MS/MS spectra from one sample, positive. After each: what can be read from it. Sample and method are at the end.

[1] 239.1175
strong (>30%): 146.0603 [C9H8NO+ (loss of C6H7N)] 239.1178 [precursor]
medium (5-30%): 69.0702 [C5H9+] 83.0856 89.0597 90.9768 100.1121 118.0653 [C8H8N+] 123.0805 [C8H11O+] 147.0682 [C9H9NO+•] 167.1545 198.0918 [C13H12NO+ (loss of C2H3N)] 198.2221 211.1229 [C14H15N2+ (loss of CO)]
weak (<5%): 55.0547 [C4H7+] 60.0448 [C2H6NO+] 63.9512 91.8898 94.0650 [C6H8N+] 95.9415 97.1011 101.0601 133.0864 135.1170 147.0633 158.0605 [C10H8NO+ (loss of C5H7N)] 160.0762 [C10H10NO+ (loss of C5H5N)] 191.7955 199.0967 209.1550 216.1672
Best ion formula, uncertain: C15H15N2O+. A better scan would help confirm this. Retention time: 433 s.

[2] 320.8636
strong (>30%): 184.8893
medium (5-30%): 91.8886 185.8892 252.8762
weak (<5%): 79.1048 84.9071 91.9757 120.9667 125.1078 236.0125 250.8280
Reads as inorganic or metal-containing ion. Retention time: 436 s.

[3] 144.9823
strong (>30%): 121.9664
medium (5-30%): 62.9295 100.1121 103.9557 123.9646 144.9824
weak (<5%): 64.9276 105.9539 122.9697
Reads as inorganic or metal-containing ion. Retention time: 437 s.

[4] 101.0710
strong (>30%): 59.0608 [C2H7N2+ (loss of C2H2O)]
medium (5-30%): 58.0656 [C3H8N+ (loss of HNCO)] 60.0448 [C2H6NO+ (loss of C2H3N)] 74.0967 101.0710 [precursor]
weak (<5%): 56.0500 60.0642
Likely formula C4H8N2O ([M+H]+, ion C4H9N2O+). Retention time: 443 s.

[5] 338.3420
strong (>30%): 256.2635 [C16H34NO+ (loss of C6H10)] 338.3418 [precursor]
medium (5-30%): 57.0704 [C4H9+] 88.0758 [C4H10NO+] 102.0916 [C5H12NO+] 184.8895 257.2674
weak (<5%): 83.0859 [C6H11+] 90.9721 100.0762 139.1477 151.9764 211.0774 301.8179
[M+H]+ of C22H43NO; probably N-cyclohexylhexadecanamide, CCCCCCCCCCCCCCCC(=O)NC1CCCCC1 or a near isomer. Retention time: 446 s.
Candidates for C22H43NO [M+H]+, with the chance of each: N-cyclohexylhexadecanamide, CCCCCCCCCCCCCCCC(=O)NC1CCCCC1: 0.73; none of these: 0.27

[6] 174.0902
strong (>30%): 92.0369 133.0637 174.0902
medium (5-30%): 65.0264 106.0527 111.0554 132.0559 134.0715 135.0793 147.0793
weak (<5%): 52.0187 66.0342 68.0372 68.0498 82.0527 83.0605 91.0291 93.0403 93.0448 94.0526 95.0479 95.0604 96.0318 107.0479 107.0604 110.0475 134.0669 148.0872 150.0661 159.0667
Losses from the precursor: HCN to 147.0793. By mass alone: 134.0715 C7H8N3+, 132.0559 C7H6N3+. Retention time: 453 s.

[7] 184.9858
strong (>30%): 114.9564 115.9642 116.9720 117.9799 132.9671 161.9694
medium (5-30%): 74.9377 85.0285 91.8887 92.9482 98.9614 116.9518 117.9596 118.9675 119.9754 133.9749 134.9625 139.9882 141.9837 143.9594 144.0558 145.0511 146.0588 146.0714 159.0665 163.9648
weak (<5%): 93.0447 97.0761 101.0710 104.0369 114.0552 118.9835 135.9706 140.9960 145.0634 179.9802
Reads as inorganic or metal-containing ion. Retention time: 463 s.

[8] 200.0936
strong (>30%): 66.0341 [C4H4N+] 118.0401 [C6H4N3+ (loss of C4H6N2)] 136.0508 159.0665 [C8H7N4+ (loss of C2H3N)] 160.0744 [C8H8N4+•] 161.0822 [C8H9N4+ (loss of C2HN)] 200.0935 [precursor]
medium (5-30%): 79.0292 [C4H3N2+] 93.0449 [C5H5N2+] 109.0398 119.0605 [C7H7N2+ (loss of C3H3N3)] 120.0558 [C6H6N3+ (loss of C4H4N2)] 121.0636 122.0715 [C6H8N3+ (loss of C4H2N2)] 128.1436 132.0558 [C7H6N3+ (loss of C3H4N2)] 133.0636 [C7H7N3+•] 134.0714 [C7H8N3+ (loss of C3H2N2)] 173.0822 [C9H9N4+ (loss of HCN)] 179.0927
weak (<5%): 67.0294 [C3H3N2+] 81.0447 95.0604 107.0605 108.0556 119.0435 119.0478 136.0870 137.0542 138.0664 146.0715 150.0665 175.0982 177.0774 186.0777
Best ion formula, uncertain: C10H10N5+. The call may need more than this one scan. Retention time: 465 s.

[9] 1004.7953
strong (>30%): 309.2787 [C20H37O2+]
medium (5-30%): 69.0702 [C5H9+] 83.0856 [C6H11+] 87.0442 [C4H7O2+] 89.0596 133.0862 310.2823
weak (<5%): 57.0703 67.0546 79.0543 81.0701 95.0857 121.1013 123.1170 135.1173 311.2856 365.4290 409.7325 775.5394
Likely formula C56H106O13 ([M+NH4]+, ion C56H110NO13+). Retention time: 467 s.
Candidates for C56H106O13 [M+NH4]+, with the chance of each: CCCCCCCCC=CCCCCCCCC(=O)OCCOCCOCCOCCOCCOCCOCCOCCOCCOCCOC(=O)CCCCCCCC=CCCCCCCCC (in silico): 0.14; none of these: 0.86

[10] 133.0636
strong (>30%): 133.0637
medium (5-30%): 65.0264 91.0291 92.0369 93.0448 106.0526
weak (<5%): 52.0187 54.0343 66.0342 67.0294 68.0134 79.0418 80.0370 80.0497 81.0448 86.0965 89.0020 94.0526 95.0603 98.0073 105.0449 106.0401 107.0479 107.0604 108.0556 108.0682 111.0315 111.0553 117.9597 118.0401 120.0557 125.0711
Losses from the precursor: HCN to 106.0526. By mass alone: 118.0401 C6H4N3+, 106.0401 C5H4N3+, 105.0449 C6H5N2+, 93.0448 C5H5N2+, 91.0291 C5H3N2+, 86.0965 C5H12N+, 66.0342 C4H4N+. Retention time: 471 s.

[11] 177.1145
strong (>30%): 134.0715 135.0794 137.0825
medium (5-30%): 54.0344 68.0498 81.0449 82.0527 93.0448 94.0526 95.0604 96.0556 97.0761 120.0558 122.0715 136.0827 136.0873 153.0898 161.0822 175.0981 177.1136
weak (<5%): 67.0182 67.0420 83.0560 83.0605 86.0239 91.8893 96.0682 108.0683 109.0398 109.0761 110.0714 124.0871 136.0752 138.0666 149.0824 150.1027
By mass alone: 161.0822 C8H9N4+, 137.0825 C6H9N4+, 136.0873 C7H10N3+, 134.0715 C7H8N3+, 122.0715 C6H8N3+, 120.0558 C6H6N3+, 97.0761 C5H9N2+, 96.0556 C4H6N3+, 95.0604 C5H7N2+, 93.0448 C5H5N2+, 81.0449 C4H5N2+, 68.0498 C4H6N+, 54.0344 C3H4N+. Retention time: 473 s.

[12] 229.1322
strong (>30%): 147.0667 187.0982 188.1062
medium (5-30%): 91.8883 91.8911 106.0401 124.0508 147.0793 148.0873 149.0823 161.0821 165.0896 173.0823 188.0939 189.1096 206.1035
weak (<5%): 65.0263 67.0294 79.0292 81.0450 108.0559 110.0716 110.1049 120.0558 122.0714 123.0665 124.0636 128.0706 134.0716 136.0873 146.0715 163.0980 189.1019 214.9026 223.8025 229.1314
By mass alone: 173.0823 C9H9N4+, 161.0821 C8H9N4+. Retention time: 478 s.

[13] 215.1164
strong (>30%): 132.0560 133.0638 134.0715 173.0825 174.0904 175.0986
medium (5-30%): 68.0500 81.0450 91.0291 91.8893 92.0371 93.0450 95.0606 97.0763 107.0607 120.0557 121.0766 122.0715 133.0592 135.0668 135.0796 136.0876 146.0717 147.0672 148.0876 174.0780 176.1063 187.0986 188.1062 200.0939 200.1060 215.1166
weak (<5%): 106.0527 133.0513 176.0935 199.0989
Losses from the precursor: HCN to 188.1062. By mass alone: 173.0825 C9H9N4+, 146.0717 C8H8N3+, 121.0766 C7H9N2+, 107.0607 C6H7N2+, 97.0763 C5H9N2+, 95.0606 C5H7N2+, 93.0450 C5H5N2+, 91.0291 C5H3N2+, 81.0450 C4H5N2+, 68.0500 C4H6N+. Retention time: 480 s.

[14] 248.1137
strong (>30%): 137.0825 [C6H9N4+] 161.0821 [C8H9N4+ (loss of C3H5NO2)] 179.0930 [C8H11N4O+ (loss of C3H3NO)]
medium (5-30%): 91.8892 162.0855 165.0772 [C7H9N4O+ (loss of C4H5NO)] 180.0963 202.1092 [C10H12N5+ (loss of CH2O2)] 205.1199 207.0878 [C9H11N4O2+ (loss of C2H3N)] 220.1191 [C10H14N5O+ (loss of CO)]
weak (<5%): 95.0604 [C5H7N2+] 95.1280 124.0872 131.9773 138.0857 145.8198 166.0796 167.9937 171.0092 205.7673 214.0689
Best ion formula, uncertain: C11H14N5O2+. Retention time: 481 s.

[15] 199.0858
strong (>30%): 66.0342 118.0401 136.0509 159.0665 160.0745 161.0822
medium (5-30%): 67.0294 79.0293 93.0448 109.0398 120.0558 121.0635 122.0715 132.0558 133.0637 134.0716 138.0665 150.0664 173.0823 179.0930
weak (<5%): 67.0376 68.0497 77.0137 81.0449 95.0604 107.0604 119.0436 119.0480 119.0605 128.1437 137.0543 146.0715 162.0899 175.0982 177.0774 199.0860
Best ion formula, uncertain: C12H11N2O+. May be an in-source fragment. Retention time: 482 s.

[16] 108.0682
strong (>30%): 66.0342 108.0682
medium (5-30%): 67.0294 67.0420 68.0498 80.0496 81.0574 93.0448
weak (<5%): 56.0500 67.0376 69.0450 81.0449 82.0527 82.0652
Losses from the precursor: HCN to 81.0574. By mass alone: 93.0448 C5H5N2+, 80.0496 C5H6N+, 68.0498 C4H6N+, 67.0294 C3H3N2+, 66.0342 C4H4N+. Retention time: 483 s.

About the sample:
Instrument: Q Exactive
Run type: blank
Study: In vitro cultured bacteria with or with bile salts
Keywords: Bile acids, Mono-culture
MassIVE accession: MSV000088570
